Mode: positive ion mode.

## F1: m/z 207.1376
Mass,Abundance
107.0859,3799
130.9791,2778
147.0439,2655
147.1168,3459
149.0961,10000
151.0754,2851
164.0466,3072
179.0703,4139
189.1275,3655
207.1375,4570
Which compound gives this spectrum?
Low-mass fragments fit 151.0754 C9H11O2+, 149.0961 C10H13O+, 147.1168 C11H15+, 107.0859 C8H11+. Observed at 207 s.

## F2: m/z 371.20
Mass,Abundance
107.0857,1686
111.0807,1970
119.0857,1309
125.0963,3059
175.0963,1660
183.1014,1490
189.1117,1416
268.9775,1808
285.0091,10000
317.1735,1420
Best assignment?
Low-mass fragments fit 125.0963 C8H13O+, 119.0857 C9H11+, 111.0807 C7H11O+, 107.0857 C8H11+. Observed at 220 s.

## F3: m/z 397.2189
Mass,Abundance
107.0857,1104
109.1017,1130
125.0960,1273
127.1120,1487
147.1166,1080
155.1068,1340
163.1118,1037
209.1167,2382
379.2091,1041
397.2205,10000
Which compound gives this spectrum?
Low-mass fragments fit 163.1118 C11H15O+, 155.1068 C9H15O2+, 147.1166 C11H15+, 127.1120 C8H15O+, 125.0960 C8H13O+, 109.1017 C8H13+, 107.0857 C8H11+. Observed at 226 s.

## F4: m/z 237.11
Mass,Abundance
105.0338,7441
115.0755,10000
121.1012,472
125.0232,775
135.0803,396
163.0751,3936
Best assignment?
Low-mass fragments fit 115.0755 C6H11O2+. Observed at 227 s.

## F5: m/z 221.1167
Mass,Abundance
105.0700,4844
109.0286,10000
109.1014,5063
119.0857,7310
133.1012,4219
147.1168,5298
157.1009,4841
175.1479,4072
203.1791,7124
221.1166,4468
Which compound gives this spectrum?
Low-mass fragments fit 157.1009 C12H13+, 147.1168 C11H15+, 133.1012 C10H13+, 119.0857 C9H11+, 109.1014 C8H13+, 109.0286 C6H5O2+, 105.0700 C8H9+. Observed at 229 s.

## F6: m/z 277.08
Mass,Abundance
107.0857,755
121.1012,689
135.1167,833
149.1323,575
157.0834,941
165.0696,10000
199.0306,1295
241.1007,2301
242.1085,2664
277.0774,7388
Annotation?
No confident match or formula. Observed at 230 s.

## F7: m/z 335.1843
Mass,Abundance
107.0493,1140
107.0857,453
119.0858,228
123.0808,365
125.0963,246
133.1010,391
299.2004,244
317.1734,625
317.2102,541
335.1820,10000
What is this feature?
Low-mass fragments fit 133.1010 C10H13+, 125.0963 C8H13O+, 123.0808 C8H11O+, 119.0858 C9H11+, 107.0857 C8H11+, 107.0493 C7H7O+. Observed at 233 s.

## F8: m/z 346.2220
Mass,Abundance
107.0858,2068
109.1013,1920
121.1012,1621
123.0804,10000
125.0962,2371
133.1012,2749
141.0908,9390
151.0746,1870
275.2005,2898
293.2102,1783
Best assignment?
Low-mass fragments fit 141.0908 C8H13O2+, 133.1012 C10H13+, 125.0962 C8H13O+, 123.0804 C8H11O+, 109.1013 C8H13+, 107.0858 C8H11+. Observed at 233 s.

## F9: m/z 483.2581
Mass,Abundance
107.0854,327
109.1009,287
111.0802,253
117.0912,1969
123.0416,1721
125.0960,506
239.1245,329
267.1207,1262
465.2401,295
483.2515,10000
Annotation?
Low-mass fragments fit 125.0960 C8H13O+, 117.0912 C6H13O2+, 111.0802 C7H11O+, 109.1009 C8H13+, 107.0854 C8H11+. Observed at 234 s.

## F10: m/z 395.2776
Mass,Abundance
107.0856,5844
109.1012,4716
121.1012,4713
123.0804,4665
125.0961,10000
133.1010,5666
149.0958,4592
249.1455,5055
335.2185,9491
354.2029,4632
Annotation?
Low-mass fragments fit 149.0958 C10H13O+, 133.1010 C10H13+, 125.0961 C8H13O+, 123.0804 C8H11O+, 109.1012 C8H13+, 107.0856 C8H11+. Observed at 264 s.

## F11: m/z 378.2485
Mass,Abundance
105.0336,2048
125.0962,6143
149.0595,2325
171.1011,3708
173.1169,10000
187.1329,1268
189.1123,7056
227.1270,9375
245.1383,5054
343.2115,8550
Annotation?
Low-mass fragments fit 173.1169 C9H17O3+, 125.0962 C8H13O+. Observed at 264 s.

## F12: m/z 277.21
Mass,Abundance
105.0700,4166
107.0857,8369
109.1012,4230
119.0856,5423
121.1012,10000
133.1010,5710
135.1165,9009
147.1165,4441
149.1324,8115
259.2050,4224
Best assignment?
Unknown. Observed at 265 s.

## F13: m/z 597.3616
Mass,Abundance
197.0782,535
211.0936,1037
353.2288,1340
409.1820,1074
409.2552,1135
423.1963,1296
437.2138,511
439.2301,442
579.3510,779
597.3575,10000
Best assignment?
No confident match or formula. Observed at 267 s.

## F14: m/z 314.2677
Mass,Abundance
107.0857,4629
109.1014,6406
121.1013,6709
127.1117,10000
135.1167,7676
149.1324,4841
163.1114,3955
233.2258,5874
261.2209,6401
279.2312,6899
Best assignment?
Low-mass fragments fit 127.1117 C8H15O+, 109.1014 C8H13+, 107.0857 C8H11+. Observed at 269 s.

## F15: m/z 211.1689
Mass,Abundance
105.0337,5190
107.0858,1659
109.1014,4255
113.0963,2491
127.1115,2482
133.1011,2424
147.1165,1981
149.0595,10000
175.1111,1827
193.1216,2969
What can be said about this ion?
Low-mass fragments fit 127.1115 C8H15O+, 113.0963 C7H13O+, 109.1014 C8H13+, 107.0858 C8H11+. Observed at 271 s.

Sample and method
The study covers: Homo sapiens, Felis catus
Acquired on: qExactive
Preparation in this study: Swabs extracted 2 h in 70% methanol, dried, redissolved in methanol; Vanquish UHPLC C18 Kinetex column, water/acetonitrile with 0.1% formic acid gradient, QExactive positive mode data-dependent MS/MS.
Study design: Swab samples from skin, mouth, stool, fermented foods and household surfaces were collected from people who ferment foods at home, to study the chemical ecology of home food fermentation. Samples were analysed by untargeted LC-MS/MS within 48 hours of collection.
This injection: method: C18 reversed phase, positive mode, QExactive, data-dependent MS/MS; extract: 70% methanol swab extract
Study: Fermentation Festival Samples GNPS
Repository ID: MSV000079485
